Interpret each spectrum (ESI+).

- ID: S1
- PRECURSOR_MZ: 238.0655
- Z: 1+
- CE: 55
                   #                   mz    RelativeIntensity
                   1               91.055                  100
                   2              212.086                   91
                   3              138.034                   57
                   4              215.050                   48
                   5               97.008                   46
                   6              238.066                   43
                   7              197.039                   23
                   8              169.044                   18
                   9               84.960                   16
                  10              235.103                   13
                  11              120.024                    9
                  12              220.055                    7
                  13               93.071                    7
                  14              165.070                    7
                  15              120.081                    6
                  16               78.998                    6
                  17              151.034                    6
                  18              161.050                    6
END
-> Low-mass fragments fit 120.081 C8H10N+, 93.071 C7H9+, 91.055 C7H7+. Commonly read as 91.055 (benzyl or tropylium), though other structures fit. tR 5.8 min.

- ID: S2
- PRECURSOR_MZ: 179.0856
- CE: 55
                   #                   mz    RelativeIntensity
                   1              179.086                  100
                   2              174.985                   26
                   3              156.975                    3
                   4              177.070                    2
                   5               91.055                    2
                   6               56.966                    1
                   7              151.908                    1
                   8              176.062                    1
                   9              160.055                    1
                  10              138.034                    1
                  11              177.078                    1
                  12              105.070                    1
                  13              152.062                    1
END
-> Composition C14H11+; not identified further. This scan alone may not settle the call. tR 5.8 min.

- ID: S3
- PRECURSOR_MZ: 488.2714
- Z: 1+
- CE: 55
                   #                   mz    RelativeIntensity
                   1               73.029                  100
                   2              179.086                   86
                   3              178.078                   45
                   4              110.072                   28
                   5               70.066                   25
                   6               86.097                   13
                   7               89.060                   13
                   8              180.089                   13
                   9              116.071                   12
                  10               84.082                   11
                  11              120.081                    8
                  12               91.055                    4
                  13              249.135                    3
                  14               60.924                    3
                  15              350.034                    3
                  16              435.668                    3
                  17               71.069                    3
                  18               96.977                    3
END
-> Low-mass fragments fit 120.081 C8H10N+, 116.071 C5H10NO2+, 110.072 C5H8N3+, 89.060 C4H9O2+, 86.097 C5H12N+, 84.082 C5H10N+, 73.029 C3H5O2+, 70.066 C4H8N+. Commonly read as 110.072 (histidine immonium), 70.066 (proline immonium), though other structures fit. tR 5.8 min.

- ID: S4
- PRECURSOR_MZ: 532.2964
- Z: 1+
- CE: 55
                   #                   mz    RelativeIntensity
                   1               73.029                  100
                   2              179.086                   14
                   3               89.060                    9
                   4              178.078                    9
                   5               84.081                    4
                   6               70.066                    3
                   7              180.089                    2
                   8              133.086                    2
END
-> Best ion formula, uncertain: C22H46NO13+. This spectrum alone may not be enough to confirm it. (p = 0.64). tR 5.8 min.
Annotated peaks: 73.029 = C3H5O2+ | 89.060 = C4H9O2+ | 179.086 = C14H11+
Structure candidates for C22H42O13 [M+NH4]+, most likely first: O=C(O)CCC(=O)OCCOCCOCCOCCOCCOCCOCCOCCOCCO (in silico), p=7% | O=C(O)CCOCCOCCOCCOCCOCCOCCOCCOCCOCCC(=O)O, p=5% | other, p=88%

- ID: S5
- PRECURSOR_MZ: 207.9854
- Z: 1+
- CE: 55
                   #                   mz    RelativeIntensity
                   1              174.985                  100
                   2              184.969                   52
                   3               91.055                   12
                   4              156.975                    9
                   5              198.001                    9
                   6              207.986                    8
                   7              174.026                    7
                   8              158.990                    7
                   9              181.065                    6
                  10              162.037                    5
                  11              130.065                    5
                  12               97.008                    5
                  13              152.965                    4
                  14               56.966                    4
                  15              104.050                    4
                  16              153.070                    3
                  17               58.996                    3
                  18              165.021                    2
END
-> Reads as inorganic or metal-containing ion. (p = 0.80). tR 5.8 min.

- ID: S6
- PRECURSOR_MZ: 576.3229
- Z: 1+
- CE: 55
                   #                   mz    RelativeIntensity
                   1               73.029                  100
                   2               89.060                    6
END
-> Ranked ion formulas (unconfirmed): C24H50NO14+ (94% of fragment height). The first would be C24H46O14 as [M+NH4]+. If C24H50NO14+: main product ions: 89.060 C4H9O2+, 73.029 C3H5O2+. tR 5.8 min.

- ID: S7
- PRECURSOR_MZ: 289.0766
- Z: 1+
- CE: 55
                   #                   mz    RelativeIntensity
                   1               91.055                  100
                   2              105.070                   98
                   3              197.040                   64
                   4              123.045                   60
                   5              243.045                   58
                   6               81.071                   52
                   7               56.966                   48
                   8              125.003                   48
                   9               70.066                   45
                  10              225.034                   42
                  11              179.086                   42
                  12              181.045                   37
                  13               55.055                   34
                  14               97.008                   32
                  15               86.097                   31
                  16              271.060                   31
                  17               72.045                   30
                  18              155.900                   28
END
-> Low-mass fragments fit 91.055 C7H7+, 86.097 C5H12N+, 81.071 C6H9+, 72.045 C3H6NO+, 70.066 C4H8N+. Commonly read as 91.055 (benzyl or tropylium), 86.097 (leucine or isoleucine immonium), 70.066 (proline immonium), though other structures fit. tR 5.8 min.

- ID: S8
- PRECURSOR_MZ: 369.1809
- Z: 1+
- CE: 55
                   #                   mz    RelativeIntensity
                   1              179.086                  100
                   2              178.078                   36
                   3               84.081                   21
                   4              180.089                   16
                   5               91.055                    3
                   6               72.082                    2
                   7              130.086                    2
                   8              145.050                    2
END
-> Likely formula C21H24N2O4 ([M+H]+, ion C21H25N2O4+). Likely class: Fluorenes. (p = 0.72). tR 5.8 min.
Annotated peaks: 84.081 = C5H10N+ | 178.078 = C14H10+• | 179.086 = C14H11+
Structure candidates for C21H24N2O4 [M+H]+, most likely first: NC(CCCCNC(=O)OCC1c2ccccc2-c2ccccc21)C(=O)O, p=30% | Fmoc-Lys-OH, NCCCCC(NC(=O)OCC1c2ccccc2-c2ccccc21)C(=O)O, p=27% | other, p=43%

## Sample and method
Species: Bacteroides fragilis
Mass spectrometer: Thermo Q-Exactive HF
Treatment: 13C-labelled inulin tracer
Material: microbial cells
Time: 24 h
Strain: ATCC 25285
Method: Fmoc-derivatization-LC-HRMS
Data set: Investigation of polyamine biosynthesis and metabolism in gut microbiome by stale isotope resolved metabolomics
